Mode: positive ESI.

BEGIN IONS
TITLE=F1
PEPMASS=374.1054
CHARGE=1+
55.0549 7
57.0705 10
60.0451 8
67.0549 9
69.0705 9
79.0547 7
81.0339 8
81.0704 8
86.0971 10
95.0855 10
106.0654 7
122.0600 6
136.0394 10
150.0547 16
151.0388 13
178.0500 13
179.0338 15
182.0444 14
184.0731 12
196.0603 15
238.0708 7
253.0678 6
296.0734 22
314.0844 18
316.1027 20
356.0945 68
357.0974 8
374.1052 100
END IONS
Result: C13H21NNaO10+; most likely C13H21NO10 as [M+Na]+. No structure assigned. This ion alone may not settle the call. Estimated probability 0.87. RT = 3.1 min.
Assigned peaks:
- 374.1052 = precursor
- 356.0945 = C13H19NNaO9+ (H2O lost)
- 314.0844 = C11H17NNaO8+ (C2H4O2 lost)
- 296.0734 = C11H15NNaO7+ (C2H6O3 lost)
- 253.0678 = C10H14NaO6+
- 238.0708 = C11H12NO5+
- 196.0603 = C9H10NO4+
- 182.0444 = C8H8NO4+
- 179.0338 = C9H7O4+
- 178.0500 = C9H8NO3+
- 151.0388 = C8H7O3+
- 150.0547 = C8H8NO2+
- 136.0394 = C7H6NO2+
- 122.0600 = C7H8NO+
- 106.0654 = C7H8N+
- 95.0855 = C7H11+
- 86.0971 = C5H12N+
- 81.0704 = C6H9+
- 81.0339 = C5H5O+
- 79.0547 = C6H7+
- 69.0705 = C5H9+
- 67.0549 = C5H7+
- 60.0451 = C2H6NO+
- 57.0705 = C4H9+
- 55.0549 = C4H7+

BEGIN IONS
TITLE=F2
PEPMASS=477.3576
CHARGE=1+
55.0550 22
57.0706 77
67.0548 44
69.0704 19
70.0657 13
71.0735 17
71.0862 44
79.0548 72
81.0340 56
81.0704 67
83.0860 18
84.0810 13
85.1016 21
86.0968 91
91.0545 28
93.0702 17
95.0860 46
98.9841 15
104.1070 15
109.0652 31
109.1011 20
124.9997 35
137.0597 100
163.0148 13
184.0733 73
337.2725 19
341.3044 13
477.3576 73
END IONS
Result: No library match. No formula scored well. Small ions: 109.1011 C8H13+, 109.0652 C7H9O+, 104.1070 C5H14NO+, 95.0860 C7H11+, 93.0702 C7H9+, 91.0545 C7H7+, 86.0968 C5H12N+, 85.1016 C6H13+, 84.0810 C5H10N+, 83.0860 C6H11+, 81.0704 C6H9+, 81.0340 C5H5O+, 79.0548 C6H7+, 71.0862 C5H11+, 70.0657 C4H8N+, 69.0704 C5H9+, 67.0548 C5H7+, 57.0706 C4H9+, 55.0550 C4H7+. Often a marker: 104.1070 (choline), 91.0545 (benzyl or tropylium); isomers are possible. RT = 3.1 min

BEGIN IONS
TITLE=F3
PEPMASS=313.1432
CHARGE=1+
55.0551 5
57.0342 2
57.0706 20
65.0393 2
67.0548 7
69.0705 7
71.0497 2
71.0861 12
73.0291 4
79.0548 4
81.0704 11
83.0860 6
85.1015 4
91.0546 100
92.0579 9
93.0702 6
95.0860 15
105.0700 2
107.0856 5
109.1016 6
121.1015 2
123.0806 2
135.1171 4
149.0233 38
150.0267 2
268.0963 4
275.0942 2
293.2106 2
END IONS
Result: [M+H]+ of C19H20O4; probably Benzyl butyl phthalate, CCCCOC(=O)c1ccccc1C(=O)OCc1ccccc1 or a near isomer. Class: Benzene and substituted derivatives. Estimated probability 0.85. RT = 3.2 min.
Possible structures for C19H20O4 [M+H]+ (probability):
- 0.85 Benzyl butyl phthalate, CCCCOC(=O)c1ccccc1C(=O)OCc1ccccc1
- 0.15 none of these
Assigned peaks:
- 149.0233 = C8H5O3+
- 109.1016 = C8H13+
- 107.0856 = C8H11+
- 95.0860 = C7H11+
- 93.0702 = C7H9+
- 91.0546 = C7H7+
- 85.1015 = C6H13+
- 83.0860 = C6H11+
- 81.0704 = C6H9+
- 79.0548 = C6H7+
- 73.0291 = C3H5O2+
- 71.0861 = C5H11+
- 69.0705 = C5H9+
- 67.0548 = C5H7+
- 57.0706 = C4H9+
- 55.0551 = C4H7+

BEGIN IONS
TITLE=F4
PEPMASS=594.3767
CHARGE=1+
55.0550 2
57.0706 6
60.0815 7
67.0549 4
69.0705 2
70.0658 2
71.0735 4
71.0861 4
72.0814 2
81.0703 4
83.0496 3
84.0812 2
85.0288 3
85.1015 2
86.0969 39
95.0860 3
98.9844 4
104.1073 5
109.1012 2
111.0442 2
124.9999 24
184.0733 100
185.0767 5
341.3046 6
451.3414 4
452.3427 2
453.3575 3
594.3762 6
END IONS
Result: Likely the lipid PC 21:1;O (C29H57NO9P, [M]+). Estimated probability 0.82. RT = 3.1 min.
Assigned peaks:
- 594.3762 = precursor
- 341.3046 = C21H41O3+
- 184.0733 = C5H15NO4P+
- 124.9999 = C2H6O4P+
- 104.1073 = C5H14NO+
- 98.9844 = H4O4P+
- 86.0969 = C5H12N+
- 81.0703 = C6H9+
- 71.0861 = C5H11+
- 67.0549 = C5H7+
- 60.0815 = C3H10N+
- 57.0706 = C4H9+

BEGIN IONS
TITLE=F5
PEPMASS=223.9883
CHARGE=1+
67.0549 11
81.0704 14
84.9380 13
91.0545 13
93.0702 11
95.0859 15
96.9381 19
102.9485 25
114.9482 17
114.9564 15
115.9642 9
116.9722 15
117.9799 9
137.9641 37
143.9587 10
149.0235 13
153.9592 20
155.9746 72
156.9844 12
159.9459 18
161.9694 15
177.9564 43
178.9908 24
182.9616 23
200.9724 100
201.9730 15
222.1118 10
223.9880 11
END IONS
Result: Likely inorganic or metal-containing ion. Estimated probability 0.65. RT = 3.2 min

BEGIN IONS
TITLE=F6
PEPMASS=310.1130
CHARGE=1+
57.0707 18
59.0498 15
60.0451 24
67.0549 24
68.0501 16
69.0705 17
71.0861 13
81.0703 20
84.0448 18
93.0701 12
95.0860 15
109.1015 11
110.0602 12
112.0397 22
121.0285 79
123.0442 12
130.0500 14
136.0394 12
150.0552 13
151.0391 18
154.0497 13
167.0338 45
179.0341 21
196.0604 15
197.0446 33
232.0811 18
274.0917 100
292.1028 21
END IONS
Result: Tentatively N-acetylneuraminate, CC(=O)NC1C(O)CC(O)(C(=O)O)OC1C(O)C(O)CO (C11H19NO9, [M+H]+). Estimated probability 0.53. RT = 3.1 min.
Possible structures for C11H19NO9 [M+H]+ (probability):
- 0.53 N-acetylneuraminate, CC(=O)NC1C(O)CC(O)(C(=O)O)OC1C(O)C(O)CO
- 0.06 Aceneuramic acid, CC(=O)NC(C(O)CC(=O)C(=O)O)C(O)C(O)C(O)CO
- 0.05 CC(=O)NC1C(O)CC(O)(C(=O)O)OC(CO)C(O)C1O
- 0.36 none of these
Assigned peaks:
- 292.1028 = C11H18NO8+ (H2O lost)
- 274.0917 = C11H16NO7+ (2 H2O lost)
- 232.0811 = C9H14NO6+ (C2H6O3 lost)
- 197.0446 = C9H9O5+
- 196.0604 = C9H10NO4+
- 179.0341 = C9H7O4+
- 167.0338 = C8H7O4+
- 154.0497 = C7H8NO3+
- 151.0391 = C8H7O3+
- 150.0552 = C8H8NO2+
- 136.0394 = C7H6NO2+
- 130.0500 = C5H8NO3+
- 123.0442 = C7H7O2+
- 121.0285 = C7H5O2+
- 112.0397 = C5H6NO2+
- 110.0602 = C6H8NO+
- 109.1015 = C8H13+
- 95.0860 = C7H11+
- 93.0701 = C7H9+
- 84.0448 = C4H6NO+
- 81.0703 = C6H9+
- 71.0861 = C5H11+
- 69.0705 = C5H9+
- 68.0501 = C4H6N+
- 67.0549 = C5H7+
- 60.0451 = C2H6NO+
- 59.0498 = C3H7O+
- 57.0707 = C4H9+

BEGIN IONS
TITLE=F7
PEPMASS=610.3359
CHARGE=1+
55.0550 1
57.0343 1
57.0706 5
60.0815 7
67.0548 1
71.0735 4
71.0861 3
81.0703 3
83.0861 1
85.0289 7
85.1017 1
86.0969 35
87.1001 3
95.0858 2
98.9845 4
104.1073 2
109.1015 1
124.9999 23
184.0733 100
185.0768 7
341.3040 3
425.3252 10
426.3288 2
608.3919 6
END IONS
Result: A weak lead: PS 22:1;O, C28H52NO11P, [M+H]+. Estimated probability 0.70. RT = 3.1 min.
Assigned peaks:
- 425.3252 = C25H45O5+
- 184.0733 = C5H15NO4P+
- 124.9999 = C2H6O4P+
- 86.0969 = C5H12N+
- 85.0289 = C4H5O2+
- 60.0815 = C3H10N+
- 57.0706 = C4H9+

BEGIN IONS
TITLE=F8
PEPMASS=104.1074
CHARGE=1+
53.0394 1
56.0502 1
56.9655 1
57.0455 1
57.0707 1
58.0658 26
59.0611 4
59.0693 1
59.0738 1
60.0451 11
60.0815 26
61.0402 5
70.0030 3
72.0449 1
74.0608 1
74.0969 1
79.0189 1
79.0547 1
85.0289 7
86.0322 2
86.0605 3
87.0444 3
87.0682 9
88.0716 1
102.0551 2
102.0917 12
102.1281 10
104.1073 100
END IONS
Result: Best ion formula, uncertain: C5H14NO+. May be an in-source fragment. Estimated probability 0.83. RT = 3.2 min.
Assigned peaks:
- 104.1073 = precursor
- 60.0815 = C3H10N+ (C2H4O lost)
- 60.0451 = C2H6NO+ (C3H8 lost)
- 58.0658 = C3H8N+ (C2H6O lost)
- 56.0502 = C3H6N+ (C2H8O lost)

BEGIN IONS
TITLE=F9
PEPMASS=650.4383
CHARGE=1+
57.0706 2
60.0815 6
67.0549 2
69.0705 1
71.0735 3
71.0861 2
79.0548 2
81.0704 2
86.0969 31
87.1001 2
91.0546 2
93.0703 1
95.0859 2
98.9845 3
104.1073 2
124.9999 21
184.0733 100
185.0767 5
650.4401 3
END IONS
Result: Likely the lipid PC 25:1;O (C33H65NO9P, [M]+). Estimated probability 0.70. RT = 3.0 min.
Assigned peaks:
- 650.4401 = precursor
- 184.0733 = C5H15NO4P+
- 124.9999 = C2H6O4P+
- 86.0969 = C5H12N+
- 60.0815 = C3H10N+

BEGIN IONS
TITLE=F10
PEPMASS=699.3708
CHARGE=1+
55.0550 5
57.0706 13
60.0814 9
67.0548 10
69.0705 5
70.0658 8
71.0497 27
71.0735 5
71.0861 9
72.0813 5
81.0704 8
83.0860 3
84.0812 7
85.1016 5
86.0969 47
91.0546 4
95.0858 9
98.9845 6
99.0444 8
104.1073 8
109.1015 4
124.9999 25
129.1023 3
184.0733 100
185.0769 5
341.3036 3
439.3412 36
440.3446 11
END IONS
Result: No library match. No formula scored well. Small ions: 104.1073 C5H14NO+, 99.0444 C5H7O2+, 95.0858 C7H11+, 86.0969 C5H12N+, 85.1016 C6H13+, 84.0812 C5H10N+, 81.0704 C6H9+, 71.0861 C5H11+, 71.0497 C4H7O+, 70.0658 C4H8N+, 67.0548 C5H7+, 60.0814 C3H10N+, 57.0706 C4H9+. RT = 3.1 min

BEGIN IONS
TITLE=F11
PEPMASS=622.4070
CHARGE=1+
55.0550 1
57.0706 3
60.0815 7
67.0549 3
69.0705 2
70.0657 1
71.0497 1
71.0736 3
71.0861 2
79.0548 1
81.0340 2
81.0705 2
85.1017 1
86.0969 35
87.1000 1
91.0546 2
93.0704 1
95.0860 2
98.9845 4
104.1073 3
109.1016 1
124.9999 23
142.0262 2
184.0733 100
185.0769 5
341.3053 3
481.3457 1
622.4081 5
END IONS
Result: Likely the lipid PC 23:1;O (C31H60NO9P, [M+H]+). Estimated probability 0.80. RT = 3.1 min.
Assigned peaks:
- 622.4081 = precursor
- 184.0733 = C5H15NO4P+
- 124.9999 = C2H6O4P+
- 86.0969 = C5H12N+
- 60.0815 = C3H10N+

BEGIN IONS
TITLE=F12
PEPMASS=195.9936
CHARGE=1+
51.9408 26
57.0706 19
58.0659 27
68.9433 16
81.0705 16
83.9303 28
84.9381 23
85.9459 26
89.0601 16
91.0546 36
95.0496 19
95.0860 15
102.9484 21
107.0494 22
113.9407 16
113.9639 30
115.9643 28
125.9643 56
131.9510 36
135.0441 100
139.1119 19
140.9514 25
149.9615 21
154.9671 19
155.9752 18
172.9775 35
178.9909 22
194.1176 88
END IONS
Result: Likely inorganic or metal-containing ion. Estimated probability 0.80. RT = 3.0 min

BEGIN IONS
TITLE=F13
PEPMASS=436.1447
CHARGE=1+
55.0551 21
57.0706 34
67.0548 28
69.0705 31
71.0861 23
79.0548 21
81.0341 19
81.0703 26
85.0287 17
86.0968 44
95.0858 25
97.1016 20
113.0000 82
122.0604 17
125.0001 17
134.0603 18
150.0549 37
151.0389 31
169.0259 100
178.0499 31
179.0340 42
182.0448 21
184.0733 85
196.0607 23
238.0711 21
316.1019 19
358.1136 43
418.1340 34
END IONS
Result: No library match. No formula scored well. Neutral losses: H2O to 418.1340. Small ions: 97.1016 C7H13+, 95.0858 C7H11+, 86.0968 C5H12N+, 85.0287 C4H5O2+, 81.0703 C6H9+, 81.0341 C5H5O+, 79.0548 C6H7+, 71.0861 C5H11+, 69.0705 C5H9+, 67.0548 C5H7+, 57.0706 C4H9+, 55.0551 C4H7+. RT = 3.2 min

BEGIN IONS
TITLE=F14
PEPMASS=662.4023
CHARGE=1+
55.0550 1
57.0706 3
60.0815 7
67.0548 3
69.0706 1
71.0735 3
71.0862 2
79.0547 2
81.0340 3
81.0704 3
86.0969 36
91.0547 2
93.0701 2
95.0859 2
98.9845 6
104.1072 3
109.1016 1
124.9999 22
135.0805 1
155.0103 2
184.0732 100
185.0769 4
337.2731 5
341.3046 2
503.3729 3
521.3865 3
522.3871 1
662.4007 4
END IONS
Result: Best ion formula, uncertain: C33H61NO10P+. RT = 3.0 min.
Assigned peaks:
- 662.4007 = precursor
- 337.2731 = C21H37O3+
- 184.0732 = C5H15NO4P+
- 124.9999 = C2H6O4P+
- 98.9845 = H4O4P+
- 86.0969 = C5H12N+
- 60.0815 = C3H10N+

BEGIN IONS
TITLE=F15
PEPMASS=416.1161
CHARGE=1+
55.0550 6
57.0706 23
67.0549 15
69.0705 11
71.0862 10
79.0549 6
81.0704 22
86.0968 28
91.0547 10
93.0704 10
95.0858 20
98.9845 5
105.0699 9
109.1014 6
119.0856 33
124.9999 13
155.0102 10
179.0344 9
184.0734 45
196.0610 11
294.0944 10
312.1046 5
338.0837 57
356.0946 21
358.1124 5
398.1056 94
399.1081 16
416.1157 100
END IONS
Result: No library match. Formula candidates: C15H23NNaO11+ (score 0.57, explains 96%); C21H22NO6S+ (score 0.39, explains 88%). Top candidate: [M+Na]+ of C15H23NO11. Under C15H23NNaO11+: peaks explained: 398.1056 C15H21NNaO10+, 356.0946 C13H19NNaO9+, 312.1046 C12H19NNaO7+, 294.0944 C12H17NNaO6+, 196.0610 C9H10NO4+, 184.0734 C10H11NNaO+, 179.0344 C9H7O4+, 119.0856 C9H11+, 109.1014 C8H13+, 105.0699 C8H9+, 95.0858 C7H11+, 93.0704 C7H9+, 91.0547 C7H7+, 86.0968 C5H12N+, 81.0704 C6H9+, 79.0549 C6H7+, 71.0862 C5H11+, 69.0705 C5H9+, 67.0549 C5H7+, 57.0706 C4H9+, 55.0550 C4H7+. Neutral losses: H2O to 398.1056. RT = 3.1 min

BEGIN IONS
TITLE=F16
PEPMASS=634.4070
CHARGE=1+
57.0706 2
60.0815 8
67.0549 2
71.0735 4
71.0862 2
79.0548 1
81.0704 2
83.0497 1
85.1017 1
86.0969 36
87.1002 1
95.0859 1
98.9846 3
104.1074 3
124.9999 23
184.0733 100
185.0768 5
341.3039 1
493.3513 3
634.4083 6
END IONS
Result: A weak lead: PC 24:2;O, C32H60NO9P, [M+H]+. Estimated probability 0.96. RT = 3.0 min.
Assigned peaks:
- 634.4083 = precursor
- 184.0733 = C5H15NO4P+
- 124.9999 = C2H6O4P+
- 86.0969 = C5H12N+
- 60.0815 = C3H10N+

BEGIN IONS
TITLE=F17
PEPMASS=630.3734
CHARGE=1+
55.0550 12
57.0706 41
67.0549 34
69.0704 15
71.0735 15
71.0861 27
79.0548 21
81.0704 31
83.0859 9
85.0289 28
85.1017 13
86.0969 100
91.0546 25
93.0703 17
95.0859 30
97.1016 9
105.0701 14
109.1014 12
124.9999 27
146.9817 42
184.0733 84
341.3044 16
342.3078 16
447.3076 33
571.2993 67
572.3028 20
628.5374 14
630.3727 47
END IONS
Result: Best ion formula, uncertain: C30H58NNaO9P+. Estimated probability 0.68. RT = 3.0 min.
Assigned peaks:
- 630.3727 = precursor
- 571.2993 = C27H49NaO9P+ (C3H9N lost)
- 447.3076 = C25H44NaO5+
- 341.3044 = C21H41O3+
- 146.9817 = C2H5NaO4P+
- 109.1014 = C8H13+
- 105.0701 = C8H9+
- 97.1016 = C7H13+
- 95.0859 = C7H11+
- 93.0703 = C7H9+
- 91.0546 = C7H7+
- 86.0969 = C5H12N+
- 85.1017 = C6H13+
- 85.0289 = C4H5O2+
- 83.0859 = C6H11+
- 81.0704 = C6H9+
- 79.0548 = C6H7+
- 71.0861 = C5H11+
- 69.0704 = C5H9+
- 67.0549 = C5H7+
- 57.0706 = C4H9+
- 55.0550 = C4H7+

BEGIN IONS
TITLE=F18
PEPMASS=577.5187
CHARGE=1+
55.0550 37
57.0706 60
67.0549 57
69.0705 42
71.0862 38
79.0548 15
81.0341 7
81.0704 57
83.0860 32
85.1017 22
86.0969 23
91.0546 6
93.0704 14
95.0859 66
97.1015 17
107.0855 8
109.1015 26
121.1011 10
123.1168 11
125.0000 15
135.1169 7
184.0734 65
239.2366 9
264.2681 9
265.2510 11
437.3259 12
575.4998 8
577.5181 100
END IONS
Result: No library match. No formula scored well. Small ions: 135.1169 C10H15+, 123.1168 C9H15+, 121.1011 C9H13+, 109.1015 C8H13+, 107.0855 C8H11+, 97.1015 C7H13+, 95.0859 C7H11+, 93.0704 C7H9+, 91.0546 C7H7+, 86.0969 C5H12N+, 85.1017 C6H13+, 83.0860 C6H11+, 81.0704 C6H9+, 81.0341 C5H5O+, 79.0548 C6H7+, 71.0862 C5H11+, 69.0705 C5H9+, 67.0549 C5H7+, 57.0706 C4H9+, 55.0550 C4H7+. RT = 3.0 min

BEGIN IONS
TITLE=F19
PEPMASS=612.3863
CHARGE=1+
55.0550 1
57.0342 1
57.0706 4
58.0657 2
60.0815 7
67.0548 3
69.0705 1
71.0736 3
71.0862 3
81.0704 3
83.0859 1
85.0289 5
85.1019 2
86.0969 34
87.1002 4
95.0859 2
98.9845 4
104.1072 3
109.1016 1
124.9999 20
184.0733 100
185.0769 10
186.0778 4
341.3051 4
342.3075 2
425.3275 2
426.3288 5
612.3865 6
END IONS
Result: C29H59NO10P+; most likely C29H58NO10P as [M+H]+. No structure assigned. Estimated probability 0.74. RT = 3.0 min.
Assigned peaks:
- 612.3865 = precursor
- 341.3051 = C21H41O3+
- 184.0733 = C5H15NO4P+
- 124.9999 = C2H6O4P+
- 86.0969 = C5H12N+
- 85.0289 = C4H5O2+
- 60.0815 = C3H10N+
- 57.0706 = C4H9+

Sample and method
Instrument: Q Exactive
Sample: run type: blank; method: C8 column, positive mode, Q Exactive
Project: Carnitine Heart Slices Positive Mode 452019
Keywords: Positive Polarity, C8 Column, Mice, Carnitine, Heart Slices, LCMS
